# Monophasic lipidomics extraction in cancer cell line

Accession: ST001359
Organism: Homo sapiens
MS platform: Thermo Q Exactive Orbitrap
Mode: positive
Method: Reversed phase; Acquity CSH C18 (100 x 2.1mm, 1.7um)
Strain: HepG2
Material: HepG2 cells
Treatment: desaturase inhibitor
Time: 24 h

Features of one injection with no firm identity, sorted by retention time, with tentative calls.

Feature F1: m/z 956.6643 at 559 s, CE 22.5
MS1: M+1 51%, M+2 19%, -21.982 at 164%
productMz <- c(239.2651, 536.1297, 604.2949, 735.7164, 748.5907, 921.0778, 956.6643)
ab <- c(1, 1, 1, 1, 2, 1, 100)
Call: The ion is C50H95NNaO14+. Another ion of the same compound would help confirm this.

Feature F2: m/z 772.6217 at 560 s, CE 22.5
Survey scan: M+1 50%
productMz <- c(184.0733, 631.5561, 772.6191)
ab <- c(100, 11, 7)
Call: Probably PC O-36:2, C44H86NO7P, as [M+H]+.
Annotated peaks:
- 184.0733 C5H15NO4P+
- 772.6191 C44H87NO7P+ precursor

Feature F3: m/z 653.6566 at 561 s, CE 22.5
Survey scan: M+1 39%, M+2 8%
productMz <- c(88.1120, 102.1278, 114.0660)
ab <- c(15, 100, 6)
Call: Small ions: 114.0660 C4H8N3O+, 102.1278 C6H16N+, 88.1120 C5H14N+. Ranked ion formulas (unconfirmed): C41H85N2O3+ (score 0.36, explains 81%).

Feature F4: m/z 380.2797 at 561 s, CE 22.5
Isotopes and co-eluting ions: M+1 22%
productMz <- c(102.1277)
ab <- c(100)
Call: Best ion formula, uncertain: C22H38NO4+.
Annotated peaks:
- 102.1277 C6H16N+

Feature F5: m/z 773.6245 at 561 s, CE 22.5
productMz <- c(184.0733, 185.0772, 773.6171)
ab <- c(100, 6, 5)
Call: Probably PC O-36:2, C44H86NO7P, as [M+H]+. The selected precursor is its M+1 isotope peak.

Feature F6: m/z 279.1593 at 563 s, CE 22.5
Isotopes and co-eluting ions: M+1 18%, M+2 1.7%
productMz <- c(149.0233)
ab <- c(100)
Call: Likely formula C16H22O4 ([M+H]+, ion C16H23O4+). Likely class: Benzene and substituted derivatives.
Possible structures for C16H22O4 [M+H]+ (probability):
- 0.44 Dibutyl phthalate, CCCCOC(=O)c1ccccc1C(=O)OCCCC
- 0.07 Diisobutyl phthalate, CC(C)COC(=O)c1ccccc1C(=O)OCC(C)C
- 0.06 Butyl isobutyl phthalate, CCCCOC(=O)c1ccccc1C(=O)OCC(C)C
- 0.04 Octyl hydrogen phthalate, CCCCCCCCOC(=O)c1ccccc1C(=O)O
- 0.39 other
Annotated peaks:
- 149.0233 C8H5O3+

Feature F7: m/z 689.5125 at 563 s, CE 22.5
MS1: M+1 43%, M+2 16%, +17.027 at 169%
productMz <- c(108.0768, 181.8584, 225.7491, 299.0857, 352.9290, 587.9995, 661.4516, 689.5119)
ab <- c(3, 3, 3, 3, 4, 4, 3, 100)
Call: The ion is C43H70NaO5+. Another ion of the same compound would help confirm this.

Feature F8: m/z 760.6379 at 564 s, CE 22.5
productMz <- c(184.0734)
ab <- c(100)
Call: [M+H]+ of SM 38:1;O2, C43H87N2O6P. The selected precursor is its M+1 isotope peak. The spectrum may be mixed.

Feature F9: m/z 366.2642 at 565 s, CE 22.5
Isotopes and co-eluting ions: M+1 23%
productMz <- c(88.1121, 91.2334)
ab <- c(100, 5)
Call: The ion is C21H36NO4+. A better scan would help confirm this.
Annotated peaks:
- 88.1121 C5H14N+

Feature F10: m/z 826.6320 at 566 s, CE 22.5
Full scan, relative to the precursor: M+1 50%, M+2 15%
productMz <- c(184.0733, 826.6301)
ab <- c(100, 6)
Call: Likely formula C47H88NO8P ([M+H]+, ion C47H89NO8P+). Likely class: Glycerophospholipids.
Annotated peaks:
- 184.0733 C5H15NO4P+
- 826.6301 C47H89NO8P+ precursor

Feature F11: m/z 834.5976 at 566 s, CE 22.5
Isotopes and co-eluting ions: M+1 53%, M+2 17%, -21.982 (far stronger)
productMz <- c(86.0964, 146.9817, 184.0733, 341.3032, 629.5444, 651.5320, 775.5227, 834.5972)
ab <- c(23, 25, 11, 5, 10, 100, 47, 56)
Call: Probably PC 38:3, C46H86NO8P, as [M+Na]+. Another ion of the same compound would help confirm this.
Annotated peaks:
- 86.0964 C5H12N+
- 146.9817 C2H5NaO4P+
- 341.3032 C21H41O3+
- 775.5227 C43H77NaO8P+ (C3H9N lost)
- 834.5972 C46H86NNaO8P+ precursor

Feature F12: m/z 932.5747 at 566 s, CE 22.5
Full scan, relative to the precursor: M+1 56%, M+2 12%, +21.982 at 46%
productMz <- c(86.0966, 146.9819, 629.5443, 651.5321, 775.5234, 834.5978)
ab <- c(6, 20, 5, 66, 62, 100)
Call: Mass differences fit H3PO4 to 834.5978. Small ions: 86.0966 C5H12N+.

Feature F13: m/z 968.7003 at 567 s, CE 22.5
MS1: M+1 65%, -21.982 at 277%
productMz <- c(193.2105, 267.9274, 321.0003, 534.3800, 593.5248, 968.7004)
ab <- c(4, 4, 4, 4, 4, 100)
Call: The ion is C52H99NNaO13+. Another ion of the same compound would help confirm this.

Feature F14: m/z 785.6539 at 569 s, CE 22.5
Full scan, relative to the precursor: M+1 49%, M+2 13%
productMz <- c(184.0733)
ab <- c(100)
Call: Probably SM 40:2;O2, C45H89N2O6P, as [M+H]+.
Annotated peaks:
- 184.0733 C5H15NO4P+

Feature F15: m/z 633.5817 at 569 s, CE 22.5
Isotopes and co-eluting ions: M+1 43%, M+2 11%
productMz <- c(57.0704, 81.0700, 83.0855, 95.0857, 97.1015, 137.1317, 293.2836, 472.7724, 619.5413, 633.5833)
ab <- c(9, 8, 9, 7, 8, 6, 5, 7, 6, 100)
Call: Best ion formula, uncertain: C41H77O4+.
Annotated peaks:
- 57.0704 C4H9+
- 81.0700 C6H9+
- 83.0855 C6H11+
- 95.0857 C7H11+
- 97.1015 C7H13+
- 137.1317 C10H17+
- 293.2836 C20H37O+
- 633.5833 C41H77O4+ precursor
